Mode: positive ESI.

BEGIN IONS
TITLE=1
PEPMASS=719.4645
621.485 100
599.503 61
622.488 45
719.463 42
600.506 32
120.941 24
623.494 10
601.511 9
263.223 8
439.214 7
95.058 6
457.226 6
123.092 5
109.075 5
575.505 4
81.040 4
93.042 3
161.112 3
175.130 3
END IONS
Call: Tentatively the lipid PA 36:4 (C39H69O8P, [M+Na]+). Retention 6.8 min.
Peak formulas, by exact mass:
  719.463 precursor
  621.485 C39H66NaO4+ (H3PO4 lost)
  599.503 C37H68NaO4+
  575.505 C37H67O4+

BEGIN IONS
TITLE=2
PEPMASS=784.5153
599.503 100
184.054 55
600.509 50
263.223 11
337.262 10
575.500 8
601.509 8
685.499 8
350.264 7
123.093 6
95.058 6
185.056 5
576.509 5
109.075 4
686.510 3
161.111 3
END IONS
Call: Likely the lipid PS 34:1 (C40H76NO10P, [M+Na]+). Another ion of the same compound would help confirm this. Retention 6.2 min.
Peak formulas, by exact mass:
  263.223 C14H31O4+

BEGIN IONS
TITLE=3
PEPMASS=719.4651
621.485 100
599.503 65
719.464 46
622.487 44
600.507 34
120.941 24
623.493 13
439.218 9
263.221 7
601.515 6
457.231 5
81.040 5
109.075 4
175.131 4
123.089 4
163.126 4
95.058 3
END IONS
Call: Tentatively the lipid PA 36:4 (C39H69O8P, [M+Na]+). Retention 6.1 min.
Peak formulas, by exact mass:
  719.464 precursor
  621.485 C39H66NaO4+ (H3PO4 lost)
  599.503 C37H68NaO4+
  457.231 C21H39NaO7P+
  263.221 C14H31O4+

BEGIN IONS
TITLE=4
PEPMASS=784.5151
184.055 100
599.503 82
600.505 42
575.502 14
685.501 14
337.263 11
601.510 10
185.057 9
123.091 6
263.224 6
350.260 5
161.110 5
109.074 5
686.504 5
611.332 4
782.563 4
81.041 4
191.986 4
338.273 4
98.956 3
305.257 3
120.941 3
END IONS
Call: Ion formula probably C40H76NNaO10P+. Another ion of the same compound would help confirm this. Retention 6.2 min.
Peak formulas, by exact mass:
  611.332 C30H53NaO9P+

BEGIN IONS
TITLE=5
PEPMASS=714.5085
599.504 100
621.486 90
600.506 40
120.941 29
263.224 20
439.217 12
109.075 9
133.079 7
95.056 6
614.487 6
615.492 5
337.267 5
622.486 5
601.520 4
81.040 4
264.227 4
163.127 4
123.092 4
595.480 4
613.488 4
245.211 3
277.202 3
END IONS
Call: Ion formula probably C39H73NO8P+. This scan alone may not settle the call. Retention 6.4 min.
Peak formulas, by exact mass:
  621.486 C34H70O7P+ (C5H3NO lost)
  263.224 C17H29NO+•

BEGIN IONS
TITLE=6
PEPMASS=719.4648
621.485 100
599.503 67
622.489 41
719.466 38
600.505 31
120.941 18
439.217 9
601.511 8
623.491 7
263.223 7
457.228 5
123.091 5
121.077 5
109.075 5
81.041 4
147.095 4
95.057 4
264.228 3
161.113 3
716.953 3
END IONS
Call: Tentatively the lipid PA 36:4 (C39H69O8P, [M+Na]+). Retention 6.2 min.
Peak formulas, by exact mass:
  719.466 precursor
  621.485 C39H66NaO4+ (H3PO4 lost)
  599.503 C37H68NaO4+
  263.223 C14H31O4+

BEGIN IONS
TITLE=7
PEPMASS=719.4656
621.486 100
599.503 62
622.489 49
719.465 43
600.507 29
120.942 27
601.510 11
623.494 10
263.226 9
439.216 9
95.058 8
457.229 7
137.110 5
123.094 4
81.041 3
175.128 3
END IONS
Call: Tentatively the lipid PA 36:4 (C39H69O8P, [M+Na]+). Retention 6.2 min.
Peak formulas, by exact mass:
  719.465 precursor
  621.486 C39H66NaO4+ (H3PO4 lost)
  599.503 C37H68NaO4+

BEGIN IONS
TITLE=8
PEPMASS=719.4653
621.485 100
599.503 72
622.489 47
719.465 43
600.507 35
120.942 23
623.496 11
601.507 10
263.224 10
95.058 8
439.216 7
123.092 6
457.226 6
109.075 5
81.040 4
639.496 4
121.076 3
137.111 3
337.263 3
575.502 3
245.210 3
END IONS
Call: Tentatively the lipid PA 36:4 (C39H69O8P, [M+Na]+). Retention 6.7 min.
Peak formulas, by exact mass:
  719.465 precursor
  621.485 C39H66NaO4+ (H3PO4 lost)
  599.503 C37H68NaO4+

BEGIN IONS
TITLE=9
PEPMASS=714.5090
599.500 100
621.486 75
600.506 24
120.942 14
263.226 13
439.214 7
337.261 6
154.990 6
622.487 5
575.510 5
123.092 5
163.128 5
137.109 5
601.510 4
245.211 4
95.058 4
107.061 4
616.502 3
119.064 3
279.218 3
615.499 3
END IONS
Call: Ion formula probably C39H73NO8P+. This scan alone may not settle the call. Retention 6.4 min.
Peak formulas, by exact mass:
  621.486 C34H70O7P+ (C5H3NO lost)
  245.211 C14H29O3+

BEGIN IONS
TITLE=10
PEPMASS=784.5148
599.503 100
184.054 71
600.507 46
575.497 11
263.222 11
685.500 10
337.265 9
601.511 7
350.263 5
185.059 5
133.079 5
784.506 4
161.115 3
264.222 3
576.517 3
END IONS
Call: Likely the lipid PS 34:1 (C40H76NO10P, [M+Na]+). Another ion of the same compound would help confirm this. Retention 6.2 min.
Peak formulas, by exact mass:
  784.506 precursor
  263.222 C14H31O4+

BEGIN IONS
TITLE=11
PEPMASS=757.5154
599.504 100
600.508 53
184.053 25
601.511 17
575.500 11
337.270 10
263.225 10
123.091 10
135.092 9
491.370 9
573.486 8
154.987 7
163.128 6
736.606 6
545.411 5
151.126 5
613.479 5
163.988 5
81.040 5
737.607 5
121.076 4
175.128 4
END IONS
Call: Candidate ion formulas, none certain: C40H74N2O9P+, score 0.08. Retention 6.2 min.

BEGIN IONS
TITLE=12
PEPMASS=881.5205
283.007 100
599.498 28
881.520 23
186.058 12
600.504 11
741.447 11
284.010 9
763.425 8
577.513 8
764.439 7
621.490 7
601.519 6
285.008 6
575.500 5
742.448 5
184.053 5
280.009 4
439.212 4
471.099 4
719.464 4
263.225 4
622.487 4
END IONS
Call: Ion formula probably C45H79NaO13P+. Another ion of the same compound would help confirm this. Retention 6.7 min.
Peak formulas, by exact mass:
  881.520 precursor
  741.447 C43H66O8P+
  621.490 C41H65O4+
  575.500 C35H68NaO4+
  439.212 C26H31O6+

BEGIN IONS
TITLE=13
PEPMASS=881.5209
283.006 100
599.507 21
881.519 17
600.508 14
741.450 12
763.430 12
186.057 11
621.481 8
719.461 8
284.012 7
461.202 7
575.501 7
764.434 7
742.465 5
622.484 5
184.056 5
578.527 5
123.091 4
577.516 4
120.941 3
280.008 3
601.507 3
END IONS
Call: Tentatively the lipid PI 36:4 (C45H79O13P, [M+Na]+). Another ion of the same compound would help confirm this. Retention 6.6 min.
Peak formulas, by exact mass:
  881.519 precursor
  719.461 C39H69NaO8P+

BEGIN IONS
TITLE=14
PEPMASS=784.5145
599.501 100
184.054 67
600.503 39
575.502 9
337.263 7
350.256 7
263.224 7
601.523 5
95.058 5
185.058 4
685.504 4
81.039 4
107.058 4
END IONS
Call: Likely the lipid PS 34:1 (C40H76NO10P, [M+Na]+). Another ion of the same compound would help confirm this. Retention 6.3 min.

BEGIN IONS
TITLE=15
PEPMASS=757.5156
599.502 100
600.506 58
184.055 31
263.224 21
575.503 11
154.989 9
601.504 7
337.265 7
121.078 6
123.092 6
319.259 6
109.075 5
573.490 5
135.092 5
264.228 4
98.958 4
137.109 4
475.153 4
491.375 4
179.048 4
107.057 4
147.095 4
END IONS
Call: Unknown. Retention 6.3 min.

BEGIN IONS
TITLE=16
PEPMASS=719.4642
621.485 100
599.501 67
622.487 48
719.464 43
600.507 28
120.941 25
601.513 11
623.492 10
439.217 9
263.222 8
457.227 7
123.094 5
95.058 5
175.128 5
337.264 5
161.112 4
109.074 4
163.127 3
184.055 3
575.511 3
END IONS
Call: Tentatively the lipid PA 36:4 (C39H69O8P, [M+Na]+). Retention 6.1 min.
Peak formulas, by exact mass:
  719.464 precursor
  621.485 C39H66NaO4+ (H3PO4 lost)
  599.501 C37H68NaO4+
  263.222 C14H31O4+

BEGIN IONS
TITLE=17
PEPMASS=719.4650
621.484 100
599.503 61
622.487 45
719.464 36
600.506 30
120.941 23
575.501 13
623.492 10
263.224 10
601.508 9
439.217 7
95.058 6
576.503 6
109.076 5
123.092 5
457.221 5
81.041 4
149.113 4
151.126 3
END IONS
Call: Tentatively the lipid PA 36:4 (C39H69O8P, [M+Na]+). Retention 6.8 min.
Peak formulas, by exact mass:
  621.484 C39H66NaO4+ (H3PO4 lost)
  599.503 C37H68NaO4+

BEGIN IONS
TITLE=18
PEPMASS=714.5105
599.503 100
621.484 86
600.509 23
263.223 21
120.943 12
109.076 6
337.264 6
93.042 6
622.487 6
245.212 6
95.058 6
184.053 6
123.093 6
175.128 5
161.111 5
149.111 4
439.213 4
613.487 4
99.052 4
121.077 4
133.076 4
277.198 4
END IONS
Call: Ion formula probably C39H73NO8P+. This scan alone may not settle the call. Retention 6.4 min.
Peak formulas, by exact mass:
  621.484 C34H70O7P+ (C5H3NO lost)
  263.223 C14H31O4+
  245.212 C14H29O3+

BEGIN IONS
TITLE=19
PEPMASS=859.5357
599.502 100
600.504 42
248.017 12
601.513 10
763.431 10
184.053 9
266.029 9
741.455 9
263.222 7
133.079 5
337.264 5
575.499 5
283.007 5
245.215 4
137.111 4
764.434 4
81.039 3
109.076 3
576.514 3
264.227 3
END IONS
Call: Ion formula probably C45H80O13P+. This scan alone may not settle the call. Retention 6.7 min.
Peak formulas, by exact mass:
  599.502 C39H67O4+
  283.007 C4H12O12P+
  263.222 C14H31O4+
  248.017 C8H8O9+•

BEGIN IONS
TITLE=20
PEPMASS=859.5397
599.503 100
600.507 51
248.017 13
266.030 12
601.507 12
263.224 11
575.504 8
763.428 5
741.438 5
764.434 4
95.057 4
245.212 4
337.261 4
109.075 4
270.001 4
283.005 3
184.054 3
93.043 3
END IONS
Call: Ion formula probably C45H80O13P+. This scan alone may not settle the call. Retention 6.7 min.
Peak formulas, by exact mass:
  599.503 C39H67O4+
  575.504 C37H67O4+
  248.017 C8H8O9+•

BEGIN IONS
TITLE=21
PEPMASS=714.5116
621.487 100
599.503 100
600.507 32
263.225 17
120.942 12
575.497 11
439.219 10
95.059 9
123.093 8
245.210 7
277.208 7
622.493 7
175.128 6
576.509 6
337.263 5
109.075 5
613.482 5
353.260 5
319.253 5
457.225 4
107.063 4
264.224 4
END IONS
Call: Ion formula probably C39H73NO8P+. This scan alone may not settle the call. Retention 6.4 min.
Peak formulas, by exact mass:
  621.487 C34H70O7P+ (C5H3NO lost)
  263.225 C17H29NO+•
  245.210 C14H29O3+

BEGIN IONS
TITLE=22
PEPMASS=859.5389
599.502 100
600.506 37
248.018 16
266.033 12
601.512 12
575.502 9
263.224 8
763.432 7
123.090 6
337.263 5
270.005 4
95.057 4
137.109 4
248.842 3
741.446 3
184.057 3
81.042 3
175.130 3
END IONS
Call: Ion formula probably C45H80O13P+. This scan alone may not settle the call. Retention 6.7 min.
Peak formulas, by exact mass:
  599.502 C39H67O4+
  575.502 C37H67O4+
  266.033 C12H11O5P+•

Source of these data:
Sample origin: Ramaria claviramulata
Acquired on: impact HD
Setting: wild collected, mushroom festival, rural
Material: mushroom fruiting body tissue
Extract: methanol
Data set: Mount Pisgah Mushrooms 2019 Samples
